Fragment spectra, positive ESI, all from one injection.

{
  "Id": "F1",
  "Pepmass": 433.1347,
  "ms2": [[165.0544, 999, "C9H9O3+"], [225.0764, 843, "C11H13O5+"], [235.0618, 655], [127.0383, 600, "C6H7O3+"], [253.0711, 577, "C12H13O6+"], [183.0648, 457, "C9H11O4+"], [193.0506, 375], [179.0691, 321], [243.0852, 311, "C11H15O6+"], [151.0392, 302, "C8H7O3+"], [207.0644, 285, "C11H11O4+"], [101.0225, 210, "C4H5O3+"], [349.0904, 203, "C17H17O8+"], [169.0491, 194, "C8H9O4+"], [271.0826, 169], [153.0540, 150, "C8H9O3+"], [195.0663, 149], [211.0596, 148, "C10H11O5+"]]
}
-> Tentative composition C18H25O12+. Retention 0.6 min.

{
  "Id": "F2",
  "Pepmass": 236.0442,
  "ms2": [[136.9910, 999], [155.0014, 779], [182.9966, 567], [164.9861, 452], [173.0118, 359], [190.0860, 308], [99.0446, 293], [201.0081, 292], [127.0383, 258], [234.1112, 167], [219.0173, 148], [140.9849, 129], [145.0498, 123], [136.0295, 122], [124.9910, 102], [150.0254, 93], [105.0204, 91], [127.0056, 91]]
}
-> Precursor loses NH3 to 219.0173. Low-mass fragments fit 99.0446 C5H7O2+. Retention 0.5 min.

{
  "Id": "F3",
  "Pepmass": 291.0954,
  "ms2": [[127.0385, 999, "C6H7O3+"], [291.0956, 536, "precursor"], [182.9954, 181], [164.9860, 142], [120.0809, 118, "C8H10N+"], [201.0074, 85], [130.9986, 79], [109.0281, 72, "C6H5O2+"], [146.9967, 70], [133.0734, 66, "C6H10N2Na+"], [128.0440, 65], [175.0831, 56, "C8H12N2NaO+"], [113.0261, 52], [149.0123, 51], [97.0297, 49], [216.0590, 47], [98.9737, 46], [195.0619, 46, "C8H12NaO4+"]]
}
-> Tentative composition C12H16N2NaO5+. Another ion of the same compound would help confirm this. Retention 0.6 min.

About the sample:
Source given for the study: food metagenome
Mass spectrometer: maXis
Preparation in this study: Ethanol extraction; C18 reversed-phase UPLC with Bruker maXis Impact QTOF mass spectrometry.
Material: food
Method: C18 RP-UPLC, Bruker maXis Impact QTOF
Extract: ethanol
Data set: ONR - Human Diet - QTOF
